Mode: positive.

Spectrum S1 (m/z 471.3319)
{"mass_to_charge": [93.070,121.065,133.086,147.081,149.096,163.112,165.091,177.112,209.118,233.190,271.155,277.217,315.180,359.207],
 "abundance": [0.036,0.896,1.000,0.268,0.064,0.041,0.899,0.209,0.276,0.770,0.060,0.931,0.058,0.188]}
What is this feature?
[M+H]+ of C26H46O7; best candidate, uncertain: CC(C)(C)CC(C)(C)c1ccc(OCCOCCOCCOCCOCCOCCO)cc1. Class: Benzene and substituted derivatives. Elutes at 6.1 min.
Structure candidates for C26H46O7 [M+H]+, most likely first: CC(C)(C)CC(C)(C)c1ccc(OCCOCCOCCOCCOCCOCCO)cc1 0.67 | other 0.33
Peak formulas, by exact mass: 359.207 C18H31O7+ (C8H16 lost) | 315.180 C16H27O6+ (C10H20O lost) | 277.217 C18H29O2+ (C8H18O5 lost) | 271.155 C14H23O5+ | 233.190 C16H25O+ | 209.118 C12H17O3+ | 165.091 C10H13O2+ | 163.112 C11H15O+ | 149.096 C10H13O+ | 147.081 C10H11O+ | 121.065 C8H9O+

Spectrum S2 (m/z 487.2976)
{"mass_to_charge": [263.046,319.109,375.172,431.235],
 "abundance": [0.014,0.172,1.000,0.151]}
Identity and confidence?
[M+H]+ of C29H43O4P; best candidate, uncertain: CC(C)(C)c1cc2c(c(C(C)(C)C)c1)OP(=O)(O)Oc1c(cc(C(C)(C)C)cc1C(C)(C)C)C2. Class: Organic phosphoric acids and derivatives. Elutes at 6.1 min.
Structure candidates for C29H43O4P [M+H]+, most likely first: CC(C)(C)c1cc2c(c(C(C)(C)C)c1)OP(=O)(O)Oc1c(cc(C(C)(C)C)cc1C(C)(C)C)C2 0.54 | CC(C)(C)c1ccc2c(C(C)(C)C)c1Cc1c(C(C)(C)C)ccc(c1C(C)(C)C)OP(=O)(O)O2 0.04 | COP1(=O)Oc2c(cc(C(C)(C)C)cc2C(C)(C)C)-c2cc(C(C)(C)C)cc(C(C)(C)C)c2O1 0.04 | CC(C)(C)c1cc2c(c(C(C)(C)C)c1)Cc1c(cc(C(C)(C)C)cc1C(C)(C)C)OP(=O)(O)O2 0.04 | other 0.34
Peak formulas, by exact mass: 431.235 C25H36O4P+ (C4H8 lost) | 375.172 C21H28O4P+ (C8H16 lost) | 319.109 C17H20O4P+ (C12H24 lost)

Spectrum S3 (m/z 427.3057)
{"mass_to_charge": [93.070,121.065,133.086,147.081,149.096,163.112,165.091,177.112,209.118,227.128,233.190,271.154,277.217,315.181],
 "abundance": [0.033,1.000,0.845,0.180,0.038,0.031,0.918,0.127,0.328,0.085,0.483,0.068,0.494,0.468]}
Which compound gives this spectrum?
[M+H]+ of C24H42O6; best candidate, uncertain: CC(C)(C)CC(C)(C)c1ccc(OCCOCCOCCOCCOCCO)cc1. Class: Benzene and substituted derivatives. Elutes at 6.2 min.
Structure candidates for C24H42O6 [M+H]+, most likely first: CC(C)(C)CC(C)(C)c1ccc(OCCOCCOCCOCCOCCO)cc1 0.69 | CCCCCC(C)(C)c1ccc(OCCOCCOCCOCCOCCO)cc1 0.04 | other 0.27
Peak formulas, by exact mass: 315.181 C16H27O6+ (C8H16 lost) | 277.217 C18H29O2+ (C6H14O4 lost) | 271.154 C14H23O5+ (C10H20O lost) | 233.190 C16H25O+ (C8H18O5 lost) | 227.128 C12H19O4+ | 209.118 C12H17O3+ | 165.091 C10H13O2+ | 147.081 C10H11O+ | 121.065 C8H9O+

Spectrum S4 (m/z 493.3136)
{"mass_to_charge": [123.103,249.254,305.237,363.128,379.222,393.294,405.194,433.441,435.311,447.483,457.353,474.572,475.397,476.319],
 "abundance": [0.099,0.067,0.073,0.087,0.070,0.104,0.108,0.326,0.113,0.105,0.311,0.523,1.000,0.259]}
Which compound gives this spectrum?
Ion formula C26H46NaO7+; adduct and structure open. This ion alone may not settle the call. Elutes at 6.2 min.

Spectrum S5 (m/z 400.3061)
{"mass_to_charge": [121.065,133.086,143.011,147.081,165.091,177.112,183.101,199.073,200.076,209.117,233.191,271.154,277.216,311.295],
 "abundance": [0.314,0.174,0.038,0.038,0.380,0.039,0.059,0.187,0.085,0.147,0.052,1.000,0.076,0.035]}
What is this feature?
[M+NH4]+ of C22H38O5, probably Triton X-45(n=4), CC(C)(C)CC(C)(C)c1ccc(OCCOCCOCCOCCO)cc1. Elutes at 6.3 min.
Structure candidates for C22H38O5 [M+NH4]+, most likely first: Triton X-45(n=4), CC(C)(C)CC(C)(C)c1ccc(OCCOCCOCCOCCO)cc1 0.73 | CCCCCC(C)(C)c1ccc(OCCOCCOCCOCCO)cc1 0.04 | other 0.23
Peak formulas, by exact mass: 271.154 C14H23O5+ (piece *c1ccc(OCCOCCOCCOCCO)cc1) | 209.117 C12H17O3+ (C10H25NO2 lost) | 183.101 C10H15O3+ | 165.091 C10H13O2+ | 121.065 C8H9O+

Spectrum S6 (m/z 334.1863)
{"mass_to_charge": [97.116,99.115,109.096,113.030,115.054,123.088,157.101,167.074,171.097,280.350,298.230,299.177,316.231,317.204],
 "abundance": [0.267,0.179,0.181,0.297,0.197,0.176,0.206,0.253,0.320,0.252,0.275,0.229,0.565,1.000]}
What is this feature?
Ion formula C15H28NO7+; adduct and structure open. This scan alone may not settle the call. Some main peaks are unassigned, so the spectrum may be mixed. Elutes at 6.3 min.

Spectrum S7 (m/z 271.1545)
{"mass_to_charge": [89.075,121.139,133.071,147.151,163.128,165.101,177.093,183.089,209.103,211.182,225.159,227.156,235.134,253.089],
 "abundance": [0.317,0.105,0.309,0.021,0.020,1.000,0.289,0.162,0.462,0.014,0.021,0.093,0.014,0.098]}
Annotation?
Ion formula C14H23O5+; adduct and structure open. This scan alone may not settle the call. Some main peaks are unassigned, so the spectrum may be mixed. Elutes at 6.3 min.

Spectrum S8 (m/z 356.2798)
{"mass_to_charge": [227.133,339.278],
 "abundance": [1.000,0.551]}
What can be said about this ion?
Ion formula probably C20H38NO4+. Some main peaks are unassigned, so the spectrum may be mixed. Elutes at 6.4 min.

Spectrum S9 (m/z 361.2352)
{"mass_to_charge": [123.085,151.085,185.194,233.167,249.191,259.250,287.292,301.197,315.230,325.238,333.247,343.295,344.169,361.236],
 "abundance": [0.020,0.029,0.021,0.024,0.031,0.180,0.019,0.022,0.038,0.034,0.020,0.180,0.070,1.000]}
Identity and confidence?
Ion formula probably C20H34NaO4+. This ion alone may not settle the call. Elutes at 6.4 min.

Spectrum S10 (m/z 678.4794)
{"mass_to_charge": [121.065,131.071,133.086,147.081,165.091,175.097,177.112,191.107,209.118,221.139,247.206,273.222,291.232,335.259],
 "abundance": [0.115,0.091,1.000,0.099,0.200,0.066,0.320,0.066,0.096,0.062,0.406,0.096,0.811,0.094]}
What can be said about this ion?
Tentatively CCCCCCCCCc1ccc(OCCOCCOCCOCCOCCOCCOCCOCCOCCOCCO)cc1 or a related isomer (C35H64O11, [M+NH4]+). Class: Phenol ethers. Elutes at 6.4 min.
Structure candidates for C35H64O11 [M+NH4]+, most likely first: CCCCCCCCCc1ccc(OCCOCCOCCOCCOCCOCCOCCOCCOCCOCCO)cc1 0.34 | CC(C)CC(C)CC(C)c1ccc(OCCOCCOCCOCCOCCOCCOCCOCCOCCOCCO)cc1 0.06 | CCC(C)CCC(CC)c1ccc(OCCOCCOCCOCCOCCOCCOCCOCCOCCOCCO)cc1 0.06 | CCCCCCC(C)(C)c1ccc(OCCOCCOCCOCCOCCOCCOCCOCCOCCOCCO)cc1 0.04 | CC(C)CCCCCCc1ccc(OCCOCCOCCOCCOCCOCCOCCOCCOCCOCCO)cc1 0.03 | other 0.47
Peak formulas, by exact mass: 335.259 C21H35O3+ | 291.232 C19H31O2+ | 273.222 C19H29O+ | 247.206 C17H27O+ | 221.139 C10H21O5+ | 209.118 C12H17O3+ | 191.107 C12H15O2+ | 177.112 C8H17O4+ | 175.097 C8H15O4+ | 165.091 C10H13O2+ | 147.081 C10H11O+ | 133.086 C6H13O3+ | 131.071 C6H11O3+ | 121.065 C8H9O+

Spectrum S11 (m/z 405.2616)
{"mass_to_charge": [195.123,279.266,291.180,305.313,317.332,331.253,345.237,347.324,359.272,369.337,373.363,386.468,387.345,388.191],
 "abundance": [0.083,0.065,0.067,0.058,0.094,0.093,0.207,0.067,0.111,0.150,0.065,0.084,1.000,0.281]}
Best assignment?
Ion formula probably C22H38NaO5+. This ion alone may not settle the call. Some main peaks are unassigned, so the spectrum may be mixed. Elutes at 6.5 min.

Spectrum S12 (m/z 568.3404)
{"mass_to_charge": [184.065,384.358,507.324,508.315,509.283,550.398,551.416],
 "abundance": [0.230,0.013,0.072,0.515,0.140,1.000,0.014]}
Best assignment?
Ion formula C30H51NO7P+; adduct and structure open. This scan alone may not settle the call. Some main peaks are unassigned, so the spectrum may be mixed. Elutes at 6.5 min.

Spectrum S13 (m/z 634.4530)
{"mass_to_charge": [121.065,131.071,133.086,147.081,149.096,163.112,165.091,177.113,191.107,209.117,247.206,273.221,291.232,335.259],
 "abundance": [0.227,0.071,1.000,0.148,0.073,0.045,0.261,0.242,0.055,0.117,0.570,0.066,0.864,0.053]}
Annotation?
[M+NH4]+ of C33H60O10; best candidate, uncertain: Nonoxynol-9, CCCCCCCCCc1ccc(OCCOCCOCCOCCOCCOCCOCCOCCOCCO)cc1. Class: Phenol ethers. Elutes at 6.6 min.
Structure candidates for C33H60O10 [M+NH4]+, most likely first: Nonoxynol-9, CCCCCCCCCc1ccc(OCCOCCOCCOCCOCCOCCOCCOCCOCCO)cc1 0.52 | CCC(C)CCC(CC)c1ccc(OCCOCCOCCOCCOCCOCCOCCOCCOCCO)cc1 0.07 | CCC(C)CC(C)(CC)c1ccc(OCCOCCOCCOCCOCCOCCOCCOCCOCCO)cc1 0.06 | CCCCCCC(C)(C)c1ccc(OCCOCCOCCOCCOCCOCCOCCOCCOCCO)cc1 0.05 | other 0.30
Peak formulas, by exact mass: 335.259 C21H35O3+ | 291.232 C19H31O2+ | 273.221 C19H29O+ | 247.206 C17H27O+ | 209.117 C12H17O3+ | 191.107 C12H15O2+ | 177.113 C8H17O4+ | 165.091 C10H13O2+ | 163.112 C11H15O+ | 149.096 C10H13O+ | 147.081 C10H11O+ | 133.086 C6H13O3+ | 131.071 C6H11O3+ | 121.065 C8H9O+

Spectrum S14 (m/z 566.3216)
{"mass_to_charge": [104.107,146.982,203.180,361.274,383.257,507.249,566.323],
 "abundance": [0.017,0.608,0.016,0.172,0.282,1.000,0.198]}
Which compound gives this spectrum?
Likely the lipid LPC 20:4 (C28H50NO7P, [M+Na]+). Elutes at 6.6 min.
Peak formulas, by exact mass: 566.323 C28H50NNaO7P+ (precursor) | 507.249 C25H41NaO7P+ (C3H9N lost) | 361.274 C23H37O3+ | 146.982 C2H5NaO4P+

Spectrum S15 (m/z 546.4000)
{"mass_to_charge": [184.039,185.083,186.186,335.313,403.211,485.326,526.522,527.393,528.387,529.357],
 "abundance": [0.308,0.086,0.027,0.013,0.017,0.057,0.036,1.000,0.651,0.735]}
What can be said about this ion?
Ion formula C29H56NO8+; adduct and structure open. This scan alone may not settle the call. Elutes at 6.7 min.

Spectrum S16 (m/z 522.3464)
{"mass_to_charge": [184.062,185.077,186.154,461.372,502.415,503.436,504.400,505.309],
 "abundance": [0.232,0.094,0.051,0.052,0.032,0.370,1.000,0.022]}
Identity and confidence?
Ion formula probably C26H51NO7P+. What was isolated is the M+2 isotope of that ion. Elutes at 7.0 min.

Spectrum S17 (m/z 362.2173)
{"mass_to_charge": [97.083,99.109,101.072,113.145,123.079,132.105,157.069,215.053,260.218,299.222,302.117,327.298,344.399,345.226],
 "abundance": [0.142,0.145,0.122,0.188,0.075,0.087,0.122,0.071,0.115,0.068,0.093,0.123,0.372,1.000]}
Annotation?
Ion formula C17H32NO7+; adduct and structure open. This scan alone may not settle the call. Some main peaks are unassigned, so the spectrum may be mixed. Elutes at 7.1 min.

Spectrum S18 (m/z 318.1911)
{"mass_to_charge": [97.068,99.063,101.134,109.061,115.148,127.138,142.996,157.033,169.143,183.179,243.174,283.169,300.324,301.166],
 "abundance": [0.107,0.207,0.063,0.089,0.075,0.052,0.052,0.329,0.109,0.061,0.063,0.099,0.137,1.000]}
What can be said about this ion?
C15H28NO6+; most likely C15H24O6 as [M+NH4]+. No structure assigned. This scan alone may not settle the call. Elutes at 7.1 min.
Structure candidates for C15H24O6 [M+NH4]+, most likely first: CC=COC1C(C2COC(C)(C)O2)OC2OC(C)(C)OC21 0.10 | other 0.90
Peak formulas, by exact mass: 301.166 C15H25O6+ (NH3 lost) | 115.148 C8H19+

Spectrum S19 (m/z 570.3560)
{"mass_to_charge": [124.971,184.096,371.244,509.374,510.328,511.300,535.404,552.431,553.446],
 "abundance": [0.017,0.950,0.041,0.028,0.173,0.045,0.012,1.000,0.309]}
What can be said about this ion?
Ion formula probably C30H53NO7P+. This scan alone may not settle the call. Some main peaks are unassigned, so the spectrum may be mixed. Elutes at 7.1 min.

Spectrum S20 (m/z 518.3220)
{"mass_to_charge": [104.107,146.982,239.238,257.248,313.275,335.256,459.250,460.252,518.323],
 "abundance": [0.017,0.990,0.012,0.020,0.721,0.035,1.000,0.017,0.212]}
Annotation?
Tentatively the lipid LPC 16:0 (C24H50NO7P, [M+Na]+). Elutes at 7.3 min.
Peak formulas, by exact mass: 518.323 C24H50NNaO7P+ (precursor) | 459.250 C21H41NaO7P+ (C3H9N lost) | 313.275 C19H37O3+ | 146.982 C2H5NaO4P+

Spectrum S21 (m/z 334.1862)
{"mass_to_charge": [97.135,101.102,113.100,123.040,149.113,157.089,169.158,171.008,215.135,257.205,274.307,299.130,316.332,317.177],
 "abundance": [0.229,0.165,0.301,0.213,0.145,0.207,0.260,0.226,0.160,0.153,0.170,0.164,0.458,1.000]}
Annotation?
Ion formula C15H28NO7+; adduct and structure open. This scan alone may not settle the call. Some main peaks are unassigned, so the spectrum may be mixed. Elutes at 7.3 min.

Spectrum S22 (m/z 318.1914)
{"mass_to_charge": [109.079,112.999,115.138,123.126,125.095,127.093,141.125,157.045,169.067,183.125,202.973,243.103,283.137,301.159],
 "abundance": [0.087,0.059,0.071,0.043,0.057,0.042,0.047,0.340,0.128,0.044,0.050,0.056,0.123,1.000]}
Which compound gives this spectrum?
Ion formula C15H28NO6+; adduct and structure open. This scan alone may not settle the call. Some main peaks are unassigned, so the spectrum may be mixed. Elutes at 7.4 min.

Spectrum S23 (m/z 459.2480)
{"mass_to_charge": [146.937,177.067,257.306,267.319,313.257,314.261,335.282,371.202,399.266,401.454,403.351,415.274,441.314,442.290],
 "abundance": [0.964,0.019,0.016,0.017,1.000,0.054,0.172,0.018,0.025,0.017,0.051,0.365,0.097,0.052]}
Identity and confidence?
Ion formula probably C21H41NaO7P+. This scan alone may not settle the call. Elutes at 7.6 min.

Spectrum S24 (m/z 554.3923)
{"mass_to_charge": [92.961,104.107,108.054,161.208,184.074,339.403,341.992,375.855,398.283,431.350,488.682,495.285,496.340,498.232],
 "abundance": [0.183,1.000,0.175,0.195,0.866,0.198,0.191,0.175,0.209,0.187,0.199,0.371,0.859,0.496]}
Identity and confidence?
Ion formula probably C26H57N3O7P+. This scan alone may not settle the call. Elutes at 7.6 min.
Peak formulas, by exact mass: 496.340 C24H51NO7P+ (C2H6N2 lost) | 184.074 C5H15NO4P+ | 104.107 C5H14NO+

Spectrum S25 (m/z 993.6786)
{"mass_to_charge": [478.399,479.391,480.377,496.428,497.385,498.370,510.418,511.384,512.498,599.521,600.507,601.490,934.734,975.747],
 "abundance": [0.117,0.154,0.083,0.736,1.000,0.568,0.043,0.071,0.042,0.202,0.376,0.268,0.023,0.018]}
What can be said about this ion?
Ion formula probably C48H101N2O14P2+. What was isolated is the M+2 isotope of that ion. Elutes at 7.6 min.

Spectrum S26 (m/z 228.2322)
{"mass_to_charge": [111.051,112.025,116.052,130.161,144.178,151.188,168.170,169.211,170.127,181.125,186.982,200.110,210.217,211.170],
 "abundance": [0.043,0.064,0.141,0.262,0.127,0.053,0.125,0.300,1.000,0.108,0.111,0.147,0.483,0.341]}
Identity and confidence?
Ion formula probably C14H30NO+. This scan alone may not settle the call. Some main peaks are unassigned, so the spectrum may be mixed. Elutes at 7.6 min.

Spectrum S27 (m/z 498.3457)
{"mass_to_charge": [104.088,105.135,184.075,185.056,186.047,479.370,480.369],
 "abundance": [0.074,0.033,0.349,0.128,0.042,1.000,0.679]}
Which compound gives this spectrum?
Ion formula probably C24H51NO7P+. What was isolated is the M+2 isotope of that ion. Elutes at 7.7 min.

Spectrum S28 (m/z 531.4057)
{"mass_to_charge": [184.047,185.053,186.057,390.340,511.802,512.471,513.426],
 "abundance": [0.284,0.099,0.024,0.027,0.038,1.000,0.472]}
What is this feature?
Ion formula probably C33H55O5+. This scan alone may not settle the call. Some main peaks are unassigned, so the spectrum may be mixed. Elutes at 7.7 min.

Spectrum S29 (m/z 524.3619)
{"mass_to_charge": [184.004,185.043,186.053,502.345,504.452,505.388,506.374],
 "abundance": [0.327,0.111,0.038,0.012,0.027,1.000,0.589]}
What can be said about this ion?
Ion formula C26H53NO7P+; adduct and structure open. What was isolated is the M+2 isotope of that ion. Elutes at 7.8 min.

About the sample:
Species: Homo sapiens
MS platform: LTQ Velos ETD
Sample: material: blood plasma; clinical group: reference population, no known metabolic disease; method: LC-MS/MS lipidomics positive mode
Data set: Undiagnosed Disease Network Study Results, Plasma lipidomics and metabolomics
